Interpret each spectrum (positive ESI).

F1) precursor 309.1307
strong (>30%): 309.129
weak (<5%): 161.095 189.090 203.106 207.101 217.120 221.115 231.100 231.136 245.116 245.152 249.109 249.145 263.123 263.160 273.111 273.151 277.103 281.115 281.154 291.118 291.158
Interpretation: Ion formula probably C14H22NaO6+. Retention time: 5.4 min.

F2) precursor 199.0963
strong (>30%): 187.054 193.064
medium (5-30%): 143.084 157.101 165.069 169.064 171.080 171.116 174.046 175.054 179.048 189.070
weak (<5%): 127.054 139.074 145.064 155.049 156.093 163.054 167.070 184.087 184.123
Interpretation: Composition C10H15O4+; not identified further. This scan alone may not settle the call. Retention time: 5.5 min.

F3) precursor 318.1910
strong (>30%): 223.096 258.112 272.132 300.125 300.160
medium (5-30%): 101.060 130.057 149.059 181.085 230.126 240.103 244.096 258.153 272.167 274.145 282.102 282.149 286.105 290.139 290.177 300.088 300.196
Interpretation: Composition C15H28NO6+; not identified further. This scan alone may not settle the call. Retention time: 5.2 min.

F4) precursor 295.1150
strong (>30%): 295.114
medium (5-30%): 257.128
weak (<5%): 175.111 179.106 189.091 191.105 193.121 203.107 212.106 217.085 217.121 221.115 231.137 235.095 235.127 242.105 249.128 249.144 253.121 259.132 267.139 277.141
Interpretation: Composition C13H20NaO6+; not identified further. Another ion of the same compound would help confirm this. Retention time: 5.2 min.

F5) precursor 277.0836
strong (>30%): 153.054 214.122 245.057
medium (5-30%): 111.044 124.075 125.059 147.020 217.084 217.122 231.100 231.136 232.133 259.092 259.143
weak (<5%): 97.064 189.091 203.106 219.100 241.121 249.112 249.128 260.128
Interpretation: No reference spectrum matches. No confident formula. Neutral losses: CH4O to 245.057. Fragments with one fitting formula: 153.054 C8H9O3+, 125.059 C7H9O2+, 124.075 C7H10NO+, 111.044 C6H7O2+. Retention time: 5.0 min.

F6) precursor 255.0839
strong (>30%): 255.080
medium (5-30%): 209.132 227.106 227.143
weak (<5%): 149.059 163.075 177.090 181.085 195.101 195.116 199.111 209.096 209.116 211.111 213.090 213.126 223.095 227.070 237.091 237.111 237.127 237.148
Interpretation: Likely calcium adduct ion: CaC10H19N2OS+. Retention time: 5.2 min.

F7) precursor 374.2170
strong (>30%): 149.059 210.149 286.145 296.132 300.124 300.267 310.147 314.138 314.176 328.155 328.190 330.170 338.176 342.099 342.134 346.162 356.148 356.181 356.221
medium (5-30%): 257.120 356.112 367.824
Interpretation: Ion formula probably C18H32NO7+. Another ion of the same compound would help confirm this. Retention time: 5.6 min.

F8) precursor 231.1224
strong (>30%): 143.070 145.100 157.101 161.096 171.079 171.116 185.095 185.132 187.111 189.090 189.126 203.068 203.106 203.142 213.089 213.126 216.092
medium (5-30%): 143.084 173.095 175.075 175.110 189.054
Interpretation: Composition C11H19O5+; not identified further. Another ion of the same compound would help confirm this. Retention time: 5.5 min.

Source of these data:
Source given for the study: environmental samples
Acquired on: LTQ Orbitrap Elite
Material: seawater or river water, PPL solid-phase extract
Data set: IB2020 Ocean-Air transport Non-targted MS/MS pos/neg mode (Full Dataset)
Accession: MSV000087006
